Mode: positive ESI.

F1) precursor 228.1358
    (85.0389,11) <C3H5N2O+>
    (96.0805,35) <C6H10N+>
    (98.0404,8)
    (113.0350,22) <C4H5N2O2+>
    (113.1059,94) <C6H13N2+>
    (114.0637,10)
    (124.0749,9) <C7H10NO+>
    (125.0700,55) <C6H9N2O+>
    (127.0297,16)
    (130.0612,9) <C4H8N3O2+ (C6H10O lost)>
    (141.1004,100) <C7H13N2O+ (C3H5NO2 lost)>
    (142.0995,13)
    (153.1058,7)
    (154.1242,8) <C9H16NO+ (CH2N2O2 lost)>
    (169.0884,10)
    (181.0953,51) <C9H13N2O2+ (CH5NO lost)>
    (182.1025,13)
    (211.1063,8) <C10H15N2O3+ (NH3 lost)>
Call: Best ion formula, uncertain: C10H18N3O3+. The call may need more than this one scan. (p = 0.55). RT = 0.8 min.
Structure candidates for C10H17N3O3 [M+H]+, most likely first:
  Cordycedipeptide A, CCC(C)C1NC(=O)C(CC(N)=O)NC1=O 0.17
  CC(C)CC1NC(=O)C(CC(N)=O)NC1=O 0.08
  something else 0.75

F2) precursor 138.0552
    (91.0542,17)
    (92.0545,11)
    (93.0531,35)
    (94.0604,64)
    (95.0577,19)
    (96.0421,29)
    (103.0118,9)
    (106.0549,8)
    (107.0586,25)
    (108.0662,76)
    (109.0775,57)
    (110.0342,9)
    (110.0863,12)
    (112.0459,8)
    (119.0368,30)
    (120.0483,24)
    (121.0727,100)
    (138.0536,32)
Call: The ion is C7H8NO2+. Some main peaks are unassigned, so the spectrum may be mixed. RT = 0.8 min

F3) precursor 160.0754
    (105.0737,4)
    (115.0526,27) <C9H7+ (CH3NO lost)>
    (116.0459,8)
    (117.0555,27)
    (120.0552,31)
    (130.0644,100) <C9H8N+ (CH2O lost)>
    (131.0672,16)
    (132.0817,24) <C9H10N+ (CO lost)>
    (134.0697,4)
    (142.0650,6) <C10H8N+ (H2O lost)>
    (143.0697,27)
    (144.0614,9)
    (158.0600,5)
    (160.0755,26) <precursor>
Call: Tentatively quinolin-4-ylmethanol, OCc1ccnc2ccccc12 (C10H9NO, [M+H]+). Likely class: Quinolines and derivatives. (p = 0.57). RT = 0.6 min.
Structure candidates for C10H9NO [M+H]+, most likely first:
  quinolin-4-ylmethanol, OCc1ccnc2ccccc12 0.57
  something else 0.43

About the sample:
Sample origin: Actinomycetes
Acquired on: micrOTOF II
Study design: Marine actinomycete mono- and co-cultures were profiled by mass spectrometry to study microbial interactions and antibiotic production. Replicate cultures and blanks were run.
Method: micrOTOF II
Project: Marine Actino coculture replicates
Keywords: marine actinomycetes, antibiotics, microbial coculture
